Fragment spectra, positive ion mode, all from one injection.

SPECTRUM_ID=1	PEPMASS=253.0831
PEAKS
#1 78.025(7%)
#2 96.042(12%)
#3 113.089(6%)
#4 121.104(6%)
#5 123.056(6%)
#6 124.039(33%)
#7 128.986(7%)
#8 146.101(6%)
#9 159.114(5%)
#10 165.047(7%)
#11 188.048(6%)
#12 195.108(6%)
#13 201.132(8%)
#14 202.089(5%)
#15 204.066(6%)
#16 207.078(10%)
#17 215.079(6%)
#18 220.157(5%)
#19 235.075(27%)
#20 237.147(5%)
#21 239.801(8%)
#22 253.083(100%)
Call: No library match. No confident formula. Neutral losses: CH2O2 to 207.078, C5H7NO3 to 124.039. Eluted at 1.7 min.

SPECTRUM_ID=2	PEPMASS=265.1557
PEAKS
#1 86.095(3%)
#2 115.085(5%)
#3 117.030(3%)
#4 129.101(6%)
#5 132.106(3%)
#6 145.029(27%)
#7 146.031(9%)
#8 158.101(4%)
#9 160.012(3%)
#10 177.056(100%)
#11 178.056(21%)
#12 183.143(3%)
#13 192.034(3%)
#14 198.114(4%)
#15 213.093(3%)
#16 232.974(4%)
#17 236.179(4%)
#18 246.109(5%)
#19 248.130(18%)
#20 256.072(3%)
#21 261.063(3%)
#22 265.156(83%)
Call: The ion is C14H21N2O3+. A better scan would help confirm this. Eluted at 1.7 min.

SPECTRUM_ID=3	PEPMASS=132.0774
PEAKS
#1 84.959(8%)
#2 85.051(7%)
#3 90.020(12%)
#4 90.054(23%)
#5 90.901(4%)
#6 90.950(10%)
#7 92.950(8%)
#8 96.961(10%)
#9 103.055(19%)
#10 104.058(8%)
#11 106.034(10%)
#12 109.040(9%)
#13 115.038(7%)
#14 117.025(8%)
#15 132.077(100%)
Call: Best ion formula, uncertain: C4H10N3O2+. This spectrum alone may not be enough to confirm it. Eluted at 0.8 min.

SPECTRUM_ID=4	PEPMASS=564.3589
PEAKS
#1 89.060(15%) = C4H9O2+ from *CCOCCO
#2 120.084(4%)
#3 129.103(5%)
#4 133.060(4%)
#5 133.086(26%) = C6H13O3+ from *CCOCCOCCO
#6 177.111(6%) = C8H17O4+ from *CCOCCOCCOCCO
#7 221.138(5%) = C10H21O5+ from *CCOCCOCCOCCOCCO
#8 295.061(4%)
#9 313.071(4%)
#10 363.212(4%)
#11 424.666(3%)
#12 510.256(5%)
#13 534.272(4%)
#14 547.334(41%) = C24H51O13+
#15 548.020(4%)
#16 548.338(8%)
#17 560.175(4%)
#18 562.239(5%)
#19 562.286(6%)
#20 562.520(4%)
#21 562.709(4%)
#22 564.362(100%) = C24H54NO13+ (precursor)
Call: [M+NH4]+ of C24H50O13, probably dodecaethylene glycol, OCCOCCOCCOCCOCCOCCOCCOCCOCCOCCOCCOCCO. Estimated probability 0.85. Eluted at 2.0 min.
Possible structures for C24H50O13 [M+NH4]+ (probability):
- dodecaethylene glycol, OCCOCCOCCOCCOCCOCCOCCOCCOCCOCCOCCOCCO: 0.85
- none of these: 0.15

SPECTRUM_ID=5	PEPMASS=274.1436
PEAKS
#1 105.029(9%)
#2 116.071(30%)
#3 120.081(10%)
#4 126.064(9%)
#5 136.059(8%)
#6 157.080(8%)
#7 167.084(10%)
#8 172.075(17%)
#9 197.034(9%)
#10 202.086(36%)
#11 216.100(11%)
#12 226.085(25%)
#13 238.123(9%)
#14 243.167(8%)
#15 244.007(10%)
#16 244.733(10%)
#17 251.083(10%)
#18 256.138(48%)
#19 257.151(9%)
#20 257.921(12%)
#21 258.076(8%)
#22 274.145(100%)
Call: The ion is C16H20NO3+. A better scan would help confirm this. Eluted at 1.8 min.

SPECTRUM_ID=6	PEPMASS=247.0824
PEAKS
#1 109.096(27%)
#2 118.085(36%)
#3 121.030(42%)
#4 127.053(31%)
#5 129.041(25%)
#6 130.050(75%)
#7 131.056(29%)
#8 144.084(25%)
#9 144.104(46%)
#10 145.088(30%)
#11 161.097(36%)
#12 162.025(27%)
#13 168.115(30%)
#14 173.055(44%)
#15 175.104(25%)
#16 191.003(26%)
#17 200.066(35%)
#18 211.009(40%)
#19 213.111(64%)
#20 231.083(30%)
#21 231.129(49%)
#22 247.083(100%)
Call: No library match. No confident formula. Fragments with one fitting formula: 130.050 C5H8NO3+. Eluted at 2.0 min.

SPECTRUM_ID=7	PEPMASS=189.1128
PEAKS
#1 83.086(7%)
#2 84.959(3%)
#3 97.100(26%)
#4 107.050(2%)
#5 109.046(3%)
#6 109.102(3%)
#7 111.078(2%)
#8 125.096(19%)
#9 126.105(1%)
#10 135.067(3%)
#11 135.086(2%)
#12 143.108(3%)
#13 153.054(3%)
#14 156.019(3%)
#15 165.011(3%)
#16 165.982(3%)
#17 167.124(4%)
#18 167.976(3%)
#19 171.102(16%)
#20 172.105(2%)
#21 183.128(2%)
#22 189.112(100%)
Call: Best ion formula, uncertain: C9H17O4+. This spectrum alone may not be enough to confirm it. Eluted at 2.2 min.

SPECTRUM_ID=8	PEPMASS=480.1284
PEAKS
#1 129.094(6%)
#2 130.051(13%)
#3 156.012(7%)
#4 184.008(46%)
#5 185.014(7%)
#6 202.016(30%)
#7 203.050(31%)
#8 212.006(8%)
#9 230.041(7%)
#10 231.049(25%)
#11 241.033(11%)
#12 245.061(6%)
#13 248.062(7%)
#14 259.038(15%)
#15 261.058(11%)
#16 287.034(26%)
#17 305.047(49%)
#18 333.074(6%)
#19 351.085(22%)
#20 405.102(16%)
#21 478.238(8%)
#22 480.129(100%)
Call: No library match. No confident formula. Neutral losses: C5H7NO3 to 351.085. Eluted at 1.6 min.

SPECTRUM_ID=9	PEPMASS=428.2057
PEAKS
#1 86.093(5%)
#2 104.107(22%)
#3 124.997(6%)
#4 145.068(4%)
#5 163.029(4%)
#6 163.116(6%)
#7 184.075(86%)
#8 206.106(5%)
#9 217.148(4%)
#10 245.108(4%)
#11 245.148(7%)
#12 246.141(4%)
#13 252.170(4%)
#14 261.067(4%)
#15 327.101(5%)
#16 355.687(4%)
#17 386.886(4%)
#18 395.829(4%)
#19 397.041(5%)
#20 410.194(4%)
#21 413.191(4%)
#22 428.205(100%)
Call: Best ion formula, uncertain: C17H35NO9P+. Eluted at 1.9 min.

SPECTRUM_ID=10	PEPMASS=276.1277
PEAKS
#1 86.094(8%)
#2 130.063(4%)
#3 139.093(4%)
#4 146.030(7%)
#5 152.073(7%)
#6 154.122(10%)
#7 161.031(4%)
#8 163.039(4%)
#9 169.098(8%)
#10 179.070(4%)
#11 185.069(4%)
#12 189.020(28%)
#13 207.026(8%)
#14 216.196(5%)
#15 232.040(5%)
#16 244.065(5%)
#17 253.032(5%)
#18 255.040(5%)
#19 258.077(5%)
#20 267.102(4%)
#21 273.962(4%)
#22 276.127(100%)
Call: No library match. No confident formula. Eluted at 2.0 min.

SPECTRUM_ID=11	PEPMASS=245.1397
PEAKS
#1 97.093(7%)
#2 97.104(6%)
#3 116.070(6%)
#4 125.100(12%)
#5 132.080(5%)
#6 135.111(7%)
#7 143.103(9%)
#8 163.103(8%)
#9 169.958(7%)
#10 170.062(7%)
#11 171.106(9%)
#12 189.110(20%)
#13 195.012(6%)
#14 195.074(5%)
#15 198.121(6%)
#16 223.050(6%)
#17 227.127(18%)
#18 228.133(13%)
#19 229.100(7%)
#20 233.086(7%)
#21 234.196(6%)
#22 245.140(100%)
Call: Best ion formula, uncertain: C12H21O5+. A better scan would help confirm this. Eluted at 2.1 min.

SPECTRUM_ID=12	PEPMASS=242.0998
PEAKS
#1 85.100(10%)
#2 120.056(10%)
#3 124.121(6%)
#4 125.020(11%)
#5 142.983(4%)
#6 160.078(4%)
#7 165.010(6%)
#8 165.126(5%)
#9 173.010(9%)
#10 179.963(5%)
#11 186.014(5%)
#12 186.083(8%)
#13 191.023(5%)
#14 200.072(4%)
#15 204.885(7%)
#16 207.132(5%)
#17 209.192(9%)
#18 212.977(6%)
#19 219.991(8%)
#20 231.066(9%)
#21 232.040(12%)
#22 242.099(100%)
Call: Best ion formula, uncertain: C9H17NNaO5+. This ion alone may not settle the call. Eluted at 1.1 min.

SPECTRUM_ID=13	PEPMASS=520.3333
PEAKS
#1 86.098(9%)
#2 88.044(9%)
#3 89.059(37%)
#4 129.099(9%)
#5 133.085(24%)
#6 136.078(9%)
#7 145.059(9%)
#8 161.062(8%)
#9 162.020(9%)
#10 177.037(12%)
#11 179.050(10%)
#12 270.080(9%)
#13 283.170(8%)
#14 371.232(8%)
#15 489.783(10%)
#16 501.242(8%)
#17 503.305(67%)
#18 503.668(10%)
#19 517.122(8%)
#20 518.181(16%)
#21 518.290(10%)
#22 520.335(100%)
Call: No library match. No confident formula. Neutral losses: NH3 to 503.305. Eluted at 2.0 min.

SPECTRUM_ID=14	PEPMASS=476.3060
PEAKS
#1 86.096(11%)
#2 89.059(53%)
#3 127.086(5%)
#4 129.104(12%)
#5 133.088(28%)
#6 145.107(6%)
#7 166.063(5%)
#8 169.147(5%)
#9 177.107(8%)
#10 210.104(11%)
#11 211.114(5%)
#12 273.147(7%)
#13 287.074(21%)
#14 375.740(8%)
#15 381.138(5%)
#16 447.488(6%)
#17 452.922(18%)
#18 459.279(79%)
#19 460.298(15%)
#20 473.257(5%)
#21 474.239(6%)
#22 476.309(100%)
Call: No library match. No confident formula. Neutral losses: NH3 to 459.279. Fragments with one fitting formula: 86.096 C5H12N+. Eluted at 1.9 min.

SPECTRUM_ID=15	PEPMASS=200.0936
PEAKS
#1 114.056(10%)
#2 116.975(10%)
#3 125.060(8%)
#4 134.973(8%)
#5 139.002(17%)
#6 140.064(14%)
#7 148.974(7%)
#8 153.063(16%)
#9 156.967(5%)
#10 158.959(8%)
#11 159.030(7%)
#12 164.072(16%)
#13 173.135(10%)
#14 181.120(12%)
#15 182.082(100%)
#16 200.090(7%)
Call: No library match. No confident formula. Neutral losses: H2O to 182.082, 2 H2O to 164.072. Fragments with one fitting formula: 114.056 C5H8NO2+. Eluted at 0.7 min.

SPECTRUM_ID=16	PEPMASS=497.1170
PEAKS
#1 129.104(25%)
#2 136.062(100%) = C5H6N5+
#3 142.085(9%)
#4 159.078(7%)
#5 177.035(16%)
#6 213.126(12%)
#7 247.105(8%)
#8 259.111(7%)
#9 261.126(12%)
#10 293.096(7%)
#11 348.069(11%)
#12 360.970(7%)
#13 392.225(7%)
#14 421.099(7%)
#15 428.041(35%)
#16 429.037(9%)
#17 437.156(16%)
#18 438.162(9%)
#19 465.134(8%)
#20 481.679(8%)
#21 495.264(9%)
#22 497.120(46%) = C18H22N6O9P+ (precursor)
Call: Best ion formula, uncertain: C18H22N6O9P+. A better scan would help confirm this. Estimated probability 0.60. Eluted at 1.6 min.
Possible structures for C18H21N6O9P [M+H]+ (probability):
- 2-Amino-3-hydroxy-4-methylbenzoyl-AMP, Cc1ccc(C(=O)OP(=O)(O)OCC2OC(n3cnc4c(N)ncnc43)C(O)C2O)c(N)c1O: 0.25
- Cc1ncc(COP(=O)(O)OC2C(CO)OC(n3cnc4c(N)ncnc43)C2O)c(C=O)c1O: 0.03
- none of these: 0.72

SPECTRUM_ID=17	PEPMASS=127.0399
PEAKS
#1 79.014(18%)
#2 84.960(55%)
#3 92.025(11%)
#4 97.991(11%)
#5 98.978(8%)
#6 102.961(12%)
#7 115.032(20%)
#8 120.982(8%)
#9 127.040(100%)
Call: Best ion formula, uncertain: C6H7O3+. A better scan would help confirm this. Eluted at 0.9 min.

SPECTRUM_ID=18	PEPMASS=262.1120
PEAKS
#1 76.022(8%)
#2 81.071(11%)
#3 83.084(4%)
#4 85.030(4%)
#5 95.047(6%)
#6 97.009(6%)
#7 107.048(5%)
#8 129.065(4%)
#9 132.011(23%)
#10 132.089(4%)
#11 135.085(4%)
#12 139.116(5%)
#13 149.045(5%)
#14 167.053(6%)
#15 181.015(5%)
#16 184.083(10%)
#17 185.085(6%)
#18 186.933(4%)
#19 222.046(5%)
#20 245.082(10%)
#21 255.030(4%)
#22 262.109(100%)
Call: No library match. No confident formula. Fragments with one fitting formula: 81.071 C6H9+. Eluted at 1.9 min.

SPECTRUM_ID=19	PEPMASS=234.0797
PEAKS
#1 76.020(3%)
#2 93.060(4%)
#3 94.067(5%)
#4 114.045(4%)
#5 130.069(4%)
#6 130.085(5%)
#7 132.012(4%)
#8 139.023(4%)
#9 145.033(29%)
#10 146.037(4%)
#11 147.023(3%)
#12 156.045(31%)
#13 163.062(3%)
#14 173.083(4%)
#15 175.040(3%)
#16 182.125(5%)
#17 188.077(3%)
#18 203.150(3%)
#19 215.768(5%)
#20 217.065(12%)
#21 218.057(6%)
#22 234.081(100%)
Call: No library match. No confident formula. Neutral losses: C2H8NO4P to 93.060. Eluted at 1.6 min.

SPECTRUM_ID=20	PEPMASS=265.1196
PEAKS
#1 83.060(7%) = C4H7N2+
#2 84.038(6%)
#3 85.030(4%)
#4 91.055(17%) = C7H7+
#5 102.043(4%)
#6 120.081(6%) = C8H10N+
#7 129.106(8%)
#8 130.051(100%) = C5H8NO3+
#9 131.049(8%) = C9H7O+
#10 132.056(5%)
#11 147.077(16%) = C5H11N2O3+
#12 149.053(4%)
#13 164.077(4%)
#14 166.090(6%)
#15 168.015(4%)
#16 212.073(3%)
#17 236.777(4%)
#18 247.124(4%)
#19 248.094(10%)
#20 248.124(5%)
#21 250.069(4%)
#22 265.116(15%) = C13H17N2O4+ (precursor)
Call: Tentatively Phenylacetylglutamine, NC(=O)CCC(NC(=O)Cc1ccccc1)C(=O)O (C13H16N2O4, [M+H]+). Estimated probability 0.56. Eluted at 1.8 min.
Possible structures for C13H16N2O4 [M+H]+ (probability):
- Phenylacetylglutamine, NC(=O)CCC(NC(=O)Cc1ccccc1)C(=O)O: 0.56
- none of these: 0.44

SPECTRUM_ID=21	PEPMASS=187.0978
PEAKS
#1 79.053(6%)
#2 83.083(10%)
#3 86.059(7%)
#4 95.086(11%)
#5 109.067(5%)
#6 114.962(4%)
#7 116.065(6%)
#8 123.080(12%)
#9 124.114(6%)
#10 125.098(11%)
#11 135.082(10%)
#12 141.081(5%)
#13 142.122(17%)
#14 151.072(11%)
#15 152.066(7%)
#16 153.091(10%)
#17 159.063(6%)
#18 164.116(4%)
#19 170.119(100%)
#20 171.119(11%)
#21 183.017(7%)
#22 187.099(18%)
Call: The ion is C9H15O4+. Possibly formed in the source. Some main peaks are unassigned, so the spectrum may be mixed. Eluted at 1.9 min.

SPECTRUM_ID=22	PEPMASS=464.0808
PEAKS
#1 136.060(12%) = C4H10NO4+
#2 162.079(30%)
#3 163.081(4%)
#4 188.050(6%)
#5 192.056(8%)
#6 193.057(8%) = C4H9N4O5+
#7 206.082(6%) = C11H12NO3+
#8 234.069(6%)
#9 242.921(4%)
#10 247.136(4%)
#11 252.073(100%)
#12 253.080(18%)
#13 267.055(5%)
#14 276.968(6%)
#15 301.156(5%)
#16 335.010(6%)
#17 361.069(6%)
#18 411.020(6%)
#19 413.912(4%)
#20 425.005(5%)
#21 429.487(4%)
#22 464.083(69%) = C14H19N5O11P+ (precursor)
Call: Tentatively N(6)-(1,2-dicarboxyethyl)-AMP, O=C(O)CC(Nc1ncnc2c1ncn2C1OC(COP(=O)(O)O)C(O)C1O)C(=O)O (C14H18N5O11P, [M+H]+). Estimated probability 0.52. Eluted at 0.6 min.
Possible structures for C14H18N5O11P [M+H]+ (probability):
- N(6)-(1,2-dicarboxyethyl)-AMP, O=C(O)CC(Nc1ncnc2c1ncn2C1OC(COP(=O)(O)O)C(O)C1O)C(=O)O: 0.52
- none of these: 0.48

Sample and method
Species: Mus musculus
Mass spectrometer: Bruker impact HD (Q-TOF)
Preparation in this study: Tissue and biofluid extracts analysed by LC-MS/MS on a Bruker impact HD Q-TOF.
Run details: material: maternal brain; time: embryonic day 17.5; treatment: saline (vehicle control)
Project: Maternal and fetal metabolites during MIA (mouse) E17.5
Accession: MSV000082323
